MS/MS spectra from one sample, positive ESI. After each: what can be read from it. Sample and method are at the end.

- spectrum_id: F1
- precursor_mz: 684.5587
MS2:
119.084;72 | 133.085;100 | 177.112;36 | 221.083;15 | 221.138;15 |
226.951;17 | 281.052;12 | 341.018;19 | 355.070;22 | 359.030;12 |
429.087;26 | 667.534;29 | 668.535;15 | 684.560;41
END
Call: Neutral losses: NH3 to 667.534. Candidate ion formulas, none certain: C42H74N3O4+ 0.10. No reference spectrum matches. Observed at 14.7 min.

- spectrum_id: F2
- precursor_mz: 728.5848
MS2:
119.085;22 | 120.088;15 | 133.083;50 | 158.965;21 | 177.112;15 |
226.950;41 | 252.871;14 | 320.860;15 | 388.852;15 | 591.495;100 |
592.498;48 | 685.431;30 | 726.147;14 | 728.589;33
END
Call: Tentative composition C38H82NO11+. (p = 0.58). Observed at 14.7 min.
Assigned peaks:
  119.085 C9H11+
  728.589 precursor

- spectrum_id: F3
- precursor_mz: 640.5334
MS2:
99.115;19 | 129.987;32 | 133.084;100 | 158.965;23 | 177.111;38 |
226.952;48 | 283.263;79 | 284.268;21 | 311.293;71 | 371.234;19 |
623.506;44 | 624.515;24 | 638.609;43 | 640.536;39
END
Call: Likely formula C34H70O9 ([M+NH4]+, ion C34H74NO9+). (p = 0.75). Observed at 14.7 min.
Assigned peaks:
  99.115 C7H15+
  283.263 C18H35O2+
  311.293 C20H39O2+
  623.506 C34H71O9+ loss of NH3
  640.536 precursor
Ranked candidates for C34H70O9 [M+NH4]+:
  CCCCCCCCCCCCCCCCCCOCCOCCOCCOCCOCCOCCOCCOCCO, p=0.32
  other, p=0.68

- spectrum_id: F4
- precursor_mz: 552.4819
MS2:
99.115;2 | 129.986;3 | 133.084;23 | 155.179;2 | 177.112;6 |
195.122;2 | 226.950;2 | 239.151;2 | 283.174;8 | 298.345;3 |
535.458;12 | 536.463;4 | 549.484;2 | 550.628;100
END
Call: Likely formula C30H62O7 ([M+NH4]+, ion C30H66NO7+). Some main peaks are unassigned, so the spectrum may be mixed. Observed at 14.7 min.

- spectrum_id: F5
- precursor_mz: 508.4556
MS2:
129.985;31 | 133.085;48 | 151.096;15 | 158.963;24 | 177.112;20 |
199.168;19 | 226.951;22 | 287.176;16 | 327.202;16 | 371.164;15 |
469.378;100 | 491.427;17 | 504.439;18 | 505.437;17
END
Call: Tentative composition C28H62NO6+. Some main peaks are unassigned, so the spectrum may be mixed. Observed at 14.8 min.

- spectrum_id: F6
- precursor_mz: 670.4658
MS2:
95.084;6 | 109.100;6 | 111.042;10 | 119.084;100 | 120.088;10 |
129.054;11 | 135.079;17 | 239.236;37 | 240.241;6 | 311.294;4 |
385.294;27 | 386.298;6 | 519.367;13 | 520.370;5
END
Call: Tentative composition C40H64NO7+. (p = 0.70). Observed at 15.0 min.
Assigned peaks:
  95.084 C7H11+
  109.100 C8H13+
  111.042 C6H7O2+
  119.084 C9H11+
  129.054 C6H9O3+
  135.079 C9H11O+
  239.236 C16H31O+
  311.294 C20H39O2+
  519.367 C31H51O6+ loss of C9H13NO

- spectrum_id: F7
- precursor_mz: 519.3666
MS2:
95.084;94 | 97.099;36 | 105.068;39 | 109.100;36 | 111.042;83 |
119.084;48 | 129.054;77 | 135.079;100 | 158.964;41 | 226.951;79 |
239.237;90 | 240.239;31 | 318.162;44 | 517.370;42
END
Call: Tentative composition C31H51O6+. (p = 0.54). Observed at 15.0 min.
Assigned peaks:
  95.084 C7H11+
  97.099 C7H13+
  105.068 C8H9+
  109.100 C8H13+
  111.042 C6H7O2+
  119.084 C9H11+
  129.054 C6H9O3+
  135.079 C9H11O+
  239.237 C16H31O+

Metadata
Species: Photorhabdus
Acquired on: impact
Preparation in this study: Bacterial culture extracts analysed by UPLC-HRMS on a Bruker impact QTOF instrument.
Study: Xenorhabdus Photorhabdus GoetheUni
Tags: Xenorhabdus, Photorhabus
